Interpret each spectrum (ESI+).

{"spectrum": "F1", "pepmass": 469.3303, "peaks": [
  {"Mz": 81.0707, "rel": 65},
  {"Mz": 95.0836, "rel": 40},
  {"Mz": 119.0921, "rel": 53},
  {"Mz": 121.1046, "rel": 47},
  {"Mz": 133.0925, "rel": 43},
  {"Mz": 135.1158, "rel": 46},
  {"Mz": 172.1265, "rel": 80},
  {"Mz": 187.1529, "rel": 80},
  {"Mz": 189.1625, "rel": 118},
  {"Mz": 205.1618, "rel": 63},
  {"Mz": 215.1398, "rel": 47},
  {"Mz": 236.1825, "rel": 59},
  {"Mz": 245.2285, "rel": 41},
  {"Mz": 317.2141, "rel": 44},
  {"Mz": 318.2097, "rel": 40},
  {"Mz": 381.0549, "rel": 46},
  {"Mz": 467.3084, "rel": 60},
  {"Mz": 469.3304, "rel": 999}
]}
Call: Ion formula probably C30H45O4+. This scan alone may not settle the call. Observed at 327 s.

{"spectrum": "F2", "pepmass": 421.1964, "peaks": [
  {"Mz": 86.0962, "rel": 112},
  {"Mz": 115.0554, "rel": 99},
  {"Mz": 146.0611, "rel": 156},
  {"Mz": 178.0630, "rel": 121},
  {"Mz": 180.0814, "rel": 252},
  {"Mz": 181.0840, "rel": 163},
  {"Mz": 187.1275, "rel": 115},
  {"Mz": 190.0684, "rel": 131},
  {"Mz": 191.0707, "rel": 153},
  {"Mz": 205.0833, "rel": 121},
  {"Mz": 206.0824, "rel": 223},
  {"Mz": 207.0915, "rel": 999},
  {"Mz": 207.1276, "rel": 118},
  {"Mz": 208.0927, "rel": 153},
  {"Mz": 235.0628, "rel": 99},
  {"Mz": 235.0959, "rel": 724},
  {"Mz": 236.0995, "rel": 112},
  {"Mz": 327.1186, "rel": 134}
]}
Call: Ion formula probably C22H25N6O3+. This scan alone may not settle the call. (p = 0.70). Observed at 167 s.
Fragment ions: 86.0962: C5H12N+; 178.0630: C10H10O3+•; 181.0840: C8H11N3O2+•; 191.0707: C11H11O3+; 205.0833: C8H9N6O+; 206.0824: C14H10N2+•; 207.0915: C14H11N2+; 235.0959: C14H11N4+; 327.1186: C15H15N6O3+ (loss of C7H10)

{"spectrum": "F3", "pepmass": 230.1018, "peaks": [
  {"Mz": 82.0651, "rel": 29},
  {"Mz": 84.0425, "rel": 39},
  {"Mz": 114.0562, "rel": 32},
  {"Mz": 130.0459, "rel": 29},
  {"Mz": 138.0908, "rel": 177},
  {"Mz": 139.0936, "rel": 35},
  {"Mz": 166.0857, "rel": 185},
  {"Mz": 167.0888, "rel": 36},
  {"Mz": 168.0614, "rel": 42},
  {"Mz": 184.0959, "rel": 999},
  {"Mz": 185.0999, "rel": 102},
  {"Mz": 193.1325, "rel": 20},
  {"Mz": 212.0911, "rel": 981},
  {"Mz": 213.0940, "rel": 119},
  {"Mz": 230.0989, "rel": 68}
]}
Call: Ion C10H16NO5+, likely [M+H]+ of C10H15NO5; structure open. Likely class: Carboxylic acids and derivatives. (p = 0.85). Observed at 48 s.
Candidates for C10H15NO5 [M+H]+, with the chance of each: 2-(2-oxopiperidin-1-yl)pentanedioic acid, O=C(O)CCC(C(=O)O)N1CCCCC1=O 0.44; CC(C)C(C(=O)O)N1C(=O)CCC1C(=O)O (in silico) 0.08; something else 0.48
Fragment ions: 138.0908: C8H12NO+ (loss of C2H4O4); 166.0857: C9H12NO2+ (loss of CH2O2 + H2O); 184.0959: C9H14NO3+ (loss of CH2O2); 212.0911: C10H14NO4+ (loss of H2O); 230.0989: C10H16NO5+ precursor

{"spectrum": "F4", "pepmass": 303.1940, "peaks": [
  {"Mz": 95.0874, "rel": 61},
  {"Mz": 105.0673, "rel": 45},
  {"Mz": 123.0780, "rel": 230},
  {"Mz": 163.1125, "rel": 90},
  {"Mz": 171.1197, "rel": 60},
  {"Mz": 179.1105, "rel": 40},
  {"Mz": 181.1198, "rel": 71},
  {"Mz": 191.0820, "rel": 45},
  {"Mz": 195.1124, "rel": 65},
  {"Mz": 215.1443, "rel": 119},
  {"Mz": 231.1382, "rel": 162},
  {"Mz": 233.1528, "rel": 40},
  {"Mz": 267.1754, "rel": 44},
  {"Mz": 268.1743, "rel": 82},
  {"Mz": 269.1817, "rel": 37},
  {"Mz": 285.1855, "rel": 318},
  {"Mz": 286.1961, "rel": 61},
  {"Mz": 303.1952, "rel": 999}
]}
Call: The ion is C19H27O3+. Observed at 183 s.

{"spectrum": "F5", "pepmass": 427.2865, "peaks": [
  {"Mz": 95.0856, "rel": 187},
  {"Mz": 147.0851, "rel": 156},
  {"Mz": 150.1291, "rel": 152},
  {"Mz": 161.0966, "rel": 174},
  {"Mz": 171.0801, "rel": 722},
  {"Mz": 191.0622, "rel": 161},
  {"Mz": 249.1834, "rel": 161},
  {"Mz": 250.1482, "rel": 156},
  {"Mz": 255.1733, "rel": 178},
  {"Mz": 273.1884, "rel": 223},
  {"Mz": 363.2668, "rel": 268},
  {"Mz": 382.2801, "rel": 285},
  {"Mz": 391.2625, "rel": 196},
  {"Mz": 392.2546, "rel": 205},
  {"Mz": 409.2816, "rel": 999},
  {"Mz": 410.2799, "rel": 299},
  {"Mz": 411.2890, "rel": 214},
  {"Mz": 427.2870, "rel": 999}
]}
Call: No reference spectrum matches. No formula scored well. By mass alone: 95.0856 C7H11+. Observed at 268 s.

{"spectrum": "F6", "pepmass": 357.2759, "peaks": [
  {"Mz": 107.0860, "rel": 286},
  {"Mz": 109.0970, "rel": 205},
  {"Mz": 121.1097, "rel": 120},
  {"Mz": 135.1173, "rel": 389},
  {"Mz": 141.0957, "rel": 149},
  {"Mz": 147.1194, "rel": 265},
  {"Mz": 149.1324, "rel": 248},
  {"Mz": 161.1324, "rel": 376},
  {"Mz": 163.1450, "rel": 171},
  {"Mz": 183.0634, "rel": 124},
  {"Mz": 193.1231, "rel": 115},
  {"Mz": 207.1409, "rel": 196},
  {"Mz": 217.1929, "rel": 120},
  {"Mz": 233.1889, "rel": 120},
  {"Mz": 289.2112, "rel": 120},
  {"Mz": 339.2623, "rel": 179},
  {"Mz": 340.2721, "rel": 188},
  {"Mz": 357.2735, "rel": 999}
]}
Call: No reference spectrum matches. Formula candidates: C19H37N2O4+ (58% of fragment height). Neutral losses: C5H8 to 289.2112. By mass alone: 161.1324 C12H17+, 149.1324 C11H17+, 135.1173 C10H15+, 107.0860 C8H11+. Observed at 320 s.

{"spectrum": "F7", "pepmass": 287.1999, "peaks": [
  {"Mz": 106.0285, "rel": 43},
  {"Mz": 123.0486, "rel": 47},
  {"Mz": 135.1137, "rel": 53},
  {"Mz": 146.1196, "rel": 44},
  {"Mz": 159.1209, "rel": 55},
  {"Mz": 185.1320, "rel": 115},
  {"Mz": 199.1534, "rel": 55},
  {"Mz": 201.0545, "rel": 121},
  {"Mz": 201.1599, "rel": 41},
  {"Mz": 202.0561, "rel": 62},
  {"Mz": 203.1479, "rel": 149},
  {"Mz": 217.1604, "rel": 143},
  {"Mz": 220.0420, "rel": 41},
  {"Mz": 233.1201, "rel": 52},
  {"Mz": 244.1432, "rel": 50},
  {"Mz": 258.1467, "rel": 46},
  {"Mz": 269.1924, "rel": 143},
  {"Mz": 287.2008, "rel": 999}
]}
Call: Ion formula probably C19H27O2+. Observed at 229 s.

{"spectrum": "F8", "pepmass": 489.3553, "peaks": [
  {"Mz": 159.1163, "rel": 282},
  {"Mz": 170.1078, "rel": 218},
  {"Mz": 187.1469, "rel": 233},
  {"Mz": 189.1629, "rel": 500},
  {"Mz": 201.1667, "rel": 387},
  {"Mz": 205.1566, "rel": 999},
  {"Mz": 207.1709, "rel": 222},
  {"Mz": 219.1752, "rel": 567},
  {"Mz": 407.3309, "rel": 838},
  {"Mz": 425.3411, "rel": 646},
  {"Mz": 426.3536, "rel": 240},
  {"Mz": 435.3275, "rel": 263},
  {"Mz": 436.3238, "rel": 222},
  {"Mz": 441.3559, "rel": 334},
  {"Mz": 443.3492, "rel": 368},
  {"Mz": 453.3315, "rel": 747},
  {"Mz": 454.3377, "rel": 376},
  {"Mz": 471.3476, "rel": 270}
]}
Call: Ion C30H49O5+, likely [M+H]+ of C30H48O5; structure open. Observed at 221 s.

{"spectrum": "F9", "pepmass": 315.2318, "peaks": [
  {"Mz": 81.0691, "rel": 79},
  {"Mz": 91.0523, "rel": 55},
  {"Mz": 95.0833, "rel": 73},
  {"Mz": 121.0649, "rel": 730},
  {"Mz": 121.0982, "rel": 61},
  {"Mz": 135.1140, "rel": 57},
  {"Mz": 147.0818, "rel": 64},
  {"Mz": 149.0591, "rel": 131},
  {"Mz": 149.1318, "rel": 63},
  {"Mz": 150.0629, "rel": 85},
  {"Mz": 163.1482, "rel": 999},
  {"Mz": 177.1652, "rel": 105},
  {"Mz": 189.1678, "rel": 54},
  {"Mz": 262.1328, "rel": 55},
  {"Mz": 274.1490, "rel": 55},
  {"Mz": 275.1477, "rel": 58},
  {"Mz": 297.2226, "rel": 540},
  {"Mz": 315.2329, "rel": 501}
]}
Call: The ion is C21H31O2+. This scan alone may not settle the call. (p = 0.96). Observed at 224 s.
Candidates for C21H30O2 [M+H]+, with the chance of each: CCC1(O)CCC2C3CCC4=CC(=O)C=CC4(C)C3CCC21C 0.22; 17beta-Hydroxy-7alpha,17-dimethylandrosta-1,4-dien-3-one, CC1CC2=CC(=O)C=CC2(C)C2CCC3(C)C(CCC3(C)O)C12 0.17; COc1ccc2c(c1)CCC1C2CCC2(C)C(O)CC(C)(C)C12 0.09; 3-Methoxy-19-nor-17alpha-pregna-1,3,5(10)-trien-17beta-ol, CCC1(O)CCC2C3CCc4cc(OC)ccc4C3CCC21C 0.08; something else 0.44
Fragment ions: 81.0691: C6H9+; 121.0649: C8H9O+; 149.0591: C9H9O2+; 149.1318: C11H17+; 163.1482: C12H19+; 315.2329: C21H31O2+ precursor

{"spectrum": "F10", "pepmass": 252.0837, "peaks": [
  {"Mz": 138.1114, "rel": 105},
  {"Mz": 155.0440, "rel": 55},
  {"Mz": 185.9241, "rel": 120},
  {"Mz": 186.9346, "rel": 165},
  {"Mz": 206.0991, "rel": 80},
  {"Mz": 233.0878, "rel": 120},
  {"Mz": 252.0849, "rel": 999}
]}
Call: The ion is C10H15NNaO5+. This ion alone may not settle the call. Observed at 50 s.

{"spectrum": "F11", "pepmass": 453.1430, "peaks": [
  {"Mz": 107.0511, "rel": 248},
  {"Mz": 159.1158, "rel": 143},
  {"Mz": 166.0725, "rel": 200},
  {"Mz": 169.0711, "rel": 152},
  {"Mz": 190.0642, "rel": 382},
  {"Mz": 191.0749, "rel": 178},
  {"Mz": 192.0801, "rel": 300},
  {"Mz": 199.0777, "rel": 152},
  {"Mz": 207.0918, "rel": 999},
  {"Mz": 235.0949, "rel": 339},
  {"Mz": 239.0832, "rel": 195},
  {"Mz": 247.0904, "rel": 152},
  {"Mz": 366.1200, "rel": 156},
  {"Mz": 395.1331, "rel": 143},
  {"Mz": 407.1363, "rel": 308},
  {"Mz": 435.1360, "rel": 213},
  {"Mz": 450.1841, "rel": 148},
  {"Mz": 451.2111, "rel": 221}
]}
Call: Ion formula probably C22H22ClN6O3+. (p = 0.58). Observed at 170 s.
Fragment ions: 159.1158: C12H15+; 169.0711: C6H9N4O2+; 190.0642: C14H8N+; 192.0801: C14H10N+; 407.1363: C21H20ClN6O+ (loss of CH2O2)

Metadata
Sample origin: Homo sapiens
Instrument: maXis
Study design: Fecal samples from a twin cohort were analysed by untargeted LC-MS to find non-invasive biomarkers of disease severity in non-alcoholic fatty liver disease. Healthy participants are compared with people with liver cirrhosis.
Extract: methanol-water (1:1)
Material: feces
Clinical group: healthy
Method: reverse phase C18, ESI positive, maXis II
Dataset: twin study
Tags: fecal, NAFLD, twins
